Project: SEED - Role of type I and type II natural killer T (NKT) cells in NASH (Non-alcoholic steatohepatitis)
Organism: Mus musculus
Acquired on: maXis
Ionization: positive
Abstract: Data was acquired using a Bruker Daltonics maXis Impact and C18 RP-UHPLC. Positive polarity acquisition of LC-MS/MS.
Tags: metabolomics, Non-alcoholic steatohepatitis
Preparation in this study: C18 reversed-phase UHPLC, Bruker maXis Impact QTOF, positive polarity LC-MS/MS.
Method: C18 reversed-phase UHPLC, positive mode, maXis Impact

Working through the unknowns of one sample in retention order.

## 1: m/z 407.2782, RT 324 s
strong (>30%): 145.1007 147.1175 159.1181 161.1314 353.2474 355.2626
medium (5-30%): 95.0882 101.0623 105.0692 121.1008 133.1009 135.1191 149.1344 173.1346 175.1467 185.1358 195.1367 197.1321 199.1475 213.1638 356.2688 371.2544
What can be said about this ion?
Composition C24H39O5+; not identified further. This scan alone may not settle the call.

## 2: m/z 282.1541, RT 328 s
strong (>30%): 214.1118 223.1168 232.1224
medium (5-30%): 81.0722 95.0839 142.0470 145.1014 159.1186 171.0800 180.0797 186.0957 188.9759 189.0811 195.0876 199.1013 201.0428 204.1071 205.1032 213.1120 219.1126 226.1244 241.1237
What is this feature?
Mass differences fit C6H6 to 204.1071. Low-mass fragments fit 145.1014 C11H13+.

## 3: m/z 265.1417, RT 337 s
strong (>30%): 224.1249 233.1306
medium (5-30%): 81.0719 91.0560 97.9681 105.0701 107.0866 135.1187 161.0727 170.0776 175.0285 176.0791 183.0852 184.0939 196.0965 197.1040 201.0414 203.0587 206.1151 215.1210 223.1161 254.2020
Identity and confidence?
Low-mass fragments fit 105.0701 C8H9+.

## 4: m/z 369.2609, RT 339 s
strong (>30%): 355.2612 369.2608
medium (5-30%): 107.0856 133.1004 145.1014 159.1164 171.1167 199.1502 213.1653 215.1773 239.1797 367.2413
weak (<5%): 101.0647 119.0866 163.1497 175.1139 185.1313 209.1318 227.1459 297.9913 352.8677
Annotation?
Low-mass fragments fit 171.1167 C13H15+, 145.1014 C11H13+, 107.0856 C8H11+.

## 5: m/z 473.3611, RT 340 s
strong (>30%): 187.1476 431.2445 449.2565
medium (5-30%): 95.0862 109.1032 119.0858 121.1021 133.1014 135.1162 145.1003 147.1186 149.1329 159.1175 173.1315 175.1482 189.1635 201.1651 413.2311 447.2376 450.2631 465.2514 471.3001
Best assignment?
Main product ions: 189.1635 C14H21+, 175.1482 C13H19+, 135.1162 C10H15+, 133.1014 C10H13+, 121.1021 C9H13+, 95.0862 C7H11+. Ion formula probably C30H49O4+.

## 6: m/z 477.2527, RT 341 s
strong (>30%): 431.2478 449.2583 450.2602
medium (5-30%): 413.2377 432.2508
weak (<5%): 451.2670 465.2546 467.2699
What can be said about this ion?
Mass differences fit CO to 449.2583, CH2O2 to 431.2478, CH2O2 + H2O to 413.2377.

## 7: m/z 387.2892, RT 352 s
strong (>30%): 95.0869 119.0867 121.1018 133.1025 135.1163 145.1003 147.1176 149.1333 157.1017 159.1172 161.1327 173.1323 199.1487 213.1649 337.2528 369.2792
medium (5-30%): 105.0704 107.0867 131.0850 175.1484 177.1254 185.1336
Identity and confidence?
Assigned ions: 369.2792 C25H37O2+, 161.1327 C12H17+, 159.1172 C12H15+, 147.1176 C11H15+. [M+H-2H2O]+ of C25H42O5; probably COC(=O)CCC(C)C1CCC2C3C(O)C(O)C4CC(O)CCC4(C)C3CCC12C or a near isomer. Likely class: Steroids and steroid derivatives. Confidence 0.83.
Possible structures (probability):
  COC(=O)CCC(C)C1CCC2C3C(O)C(O)C4CC(O)CCC4(C)C3CCC12C as [M+H-2H2O]+ (23%)
  COC(=O)CCC(C)C1CCC2C3C(O)CC4(O)CC(O)CCC4(C)C3CCC12C as [M+H-2H2O]+ (8%)
  COC(=O)CCC(C)C1CCC2C3CC(=O)C4CC(O)CCC4(C)C3CCC12C as [M+H-H2O]+ (4%)
  other (65%)

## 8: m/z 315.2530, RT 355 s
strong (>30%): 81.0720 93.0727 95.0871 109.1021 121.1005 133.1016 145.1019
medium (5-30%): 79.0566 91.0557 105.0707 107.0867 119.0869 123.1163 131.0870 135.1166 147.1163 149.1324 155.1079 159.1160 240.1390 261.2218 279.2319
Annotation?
Fragment formulas: 133.1016 C10H13+, 121.1005 C9H13+, 109.1021 C8H13+. C18H35O4+; most likely C18H34O4 as [M+H]+. No structure assigned.

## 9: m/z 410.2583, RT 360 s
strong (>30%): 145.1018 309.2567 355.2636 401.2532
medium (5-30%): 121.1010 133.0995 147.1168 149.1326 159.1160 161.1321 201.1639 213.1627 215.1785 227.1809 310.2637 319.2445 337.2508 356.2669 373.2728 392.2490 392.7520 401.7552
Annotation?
Mass differences fit H2O to 392.2490. Low-mass fragments fit 149.1326 C11H17+, 145.1018 C11H13+, 121.1010 C9H13+.

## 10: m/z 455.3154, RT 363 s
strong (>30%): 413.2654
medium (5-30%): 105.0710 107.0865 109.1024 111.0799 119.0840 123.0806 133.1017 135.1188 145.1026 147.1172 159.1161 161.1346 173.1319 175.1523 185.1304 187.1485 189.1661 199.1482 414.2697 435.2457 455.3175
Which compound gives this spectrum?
Composition C29H43O4+; not identified further. This scan alone may not settle the call.

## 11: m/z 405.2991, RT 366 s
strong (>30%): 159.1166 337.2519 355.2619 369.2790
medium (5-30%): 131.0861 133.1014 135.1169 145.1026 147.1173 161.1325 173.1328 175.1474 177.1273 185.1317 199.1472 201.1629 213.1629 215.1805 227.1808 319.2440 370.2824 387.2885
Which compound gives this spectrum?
Assigned ions: 369.2790 C25H37O2+, 161.1325 C12H17+, 159.1166 C12H15+. [M+H]+ of C25H40O4; probably COC(=O)CCC(C)C1CCC2C3CC(=O)C4CC(O)CCC4(C)C3CCC12C or a near isomer. Likely class: Steroids and steroid derivatives. Confidence 0.84.
Possible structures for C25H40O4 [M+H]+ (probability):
  COC(=O)CCC(C)C1CCC2C3C(=O)CC4CC(O)CCC4(C)C3CCC12C (24%)
  COC(=O)CCC(C)C1CCC2C3CC(=O)C4CC(O)CCC4(C)C3CCC12C (8%)
  other (68%)

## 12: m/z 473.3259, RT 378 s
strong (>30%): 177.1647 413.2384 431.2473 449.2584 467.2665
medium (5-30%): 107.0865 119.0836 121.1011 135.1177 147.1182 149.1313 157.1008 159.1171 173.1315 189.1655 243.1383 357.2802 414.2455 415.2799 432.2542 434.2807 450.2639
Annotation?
Composition C29H45O5+; not identified further. This scan alone may not settle the call. Much of the strong signal is not assigned to this ion.

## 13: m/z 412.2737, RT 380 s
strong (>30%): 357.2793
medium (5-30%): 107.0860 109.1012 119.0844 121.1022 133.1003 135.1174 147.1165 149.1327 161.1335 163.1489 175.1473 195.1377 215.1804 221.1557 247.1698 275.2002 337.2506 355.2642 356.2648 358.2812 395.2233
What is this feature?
Low-mass fragments fit 161.1335 C12H17+, 149.1327 C11H17+, 135.1174 C10H15+.

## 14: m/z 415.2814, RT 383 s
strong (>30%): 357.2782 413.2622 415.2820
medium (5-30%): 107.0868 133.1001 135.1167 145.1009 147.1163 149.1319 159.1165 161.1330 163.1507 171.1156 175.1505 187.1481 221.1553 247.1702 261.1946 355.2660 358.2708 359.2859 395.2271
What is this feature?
Composition C24H40NaO4+; not identified further. Likely class: Steroids and steroid derivatives. This scan alone may not settle the call. Confidence 0.97.

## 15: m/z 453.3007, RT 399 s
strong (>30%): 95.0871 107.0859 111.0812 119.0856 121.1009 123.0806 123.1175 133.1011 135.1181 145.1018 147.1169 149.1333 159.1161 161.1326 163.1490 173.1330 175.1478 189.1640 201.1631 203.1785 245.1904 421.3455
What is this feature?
Assigned ions: 161.1326 C12H17+, 135.1181 C10H15+. Ion formula probably C29H41O4+. Confidence 0.69.

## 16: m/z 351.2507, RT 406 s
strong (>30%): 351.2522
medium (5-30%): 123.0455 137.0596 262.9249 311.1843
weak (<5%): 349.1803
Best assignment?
Composition C19H36NaO4+; not identified further. Another ion of the same compound would help confirm this.

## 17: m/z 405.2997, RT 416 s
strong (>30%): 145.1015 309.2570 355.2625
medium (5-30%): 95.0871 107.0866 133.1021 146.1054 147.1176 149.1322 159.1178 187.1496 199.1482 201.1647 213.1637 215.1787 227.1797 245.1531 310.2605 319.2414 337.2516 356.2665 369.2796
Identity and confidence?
Peaks explained: 369.2796 C25H37O2+, 149.1322 C11H17+, 145.1015 C11H13+. [M+H]+ of C25H40O4; best candidate, uncertain: methyl (3alpha)-3-hydroxy-12-oxocholan-24-oate, COC(=O)CCC(C)C1CCC2C3CCC4CC(O)CCC4(C)C3CC(=O)C12C.

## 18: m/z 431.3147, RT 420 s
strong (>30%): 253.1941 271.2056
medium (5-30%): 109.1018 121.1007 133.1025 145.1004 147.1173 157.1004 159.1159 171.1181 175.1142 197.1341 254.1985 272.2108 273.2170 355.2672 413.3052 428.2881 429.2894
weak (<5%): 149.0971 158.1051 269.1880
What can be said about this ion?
Composition C27H43O4+; not identified further. This scan alone may not settle the call.

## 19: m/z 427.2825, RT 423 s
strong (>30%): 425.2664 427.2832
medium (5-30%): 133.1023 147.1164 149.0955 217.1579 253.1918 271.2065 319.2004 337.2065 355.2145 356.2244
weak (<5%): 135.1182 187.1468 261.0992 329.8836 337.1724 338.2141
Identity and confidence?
Ion formula probably C25H40NaO4+. Another ion of the same compound would help confirm this.

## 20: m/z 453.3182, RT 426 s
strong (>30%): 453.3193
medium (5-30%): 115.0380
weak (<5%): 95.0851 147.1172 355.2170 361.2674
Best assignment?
Composition C24H46NaO6+; not identified further. This scan alone may not settle the call.

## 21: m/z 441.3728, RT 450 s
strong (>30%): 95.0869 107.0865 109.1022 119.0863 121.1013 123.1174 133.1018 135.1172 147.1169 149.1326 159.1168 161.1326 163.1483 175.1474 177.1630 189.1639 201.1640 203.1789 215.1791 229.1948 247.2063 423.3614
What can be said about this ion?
Fragment formulas: 163.1483 C12H19+, 121.1013 C9H13+. Composition C30H49O2+; not identified further. Likely class: Prenol lipids. Confidence 1.00.

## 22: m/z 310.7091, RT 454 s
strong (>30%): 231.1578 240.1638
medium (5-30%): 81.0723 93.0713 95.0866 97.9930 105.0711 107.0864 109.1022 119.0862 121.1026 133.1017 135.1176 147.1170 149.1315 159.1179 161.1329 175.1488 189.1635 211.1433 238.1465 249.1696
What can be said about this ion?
Unknown.
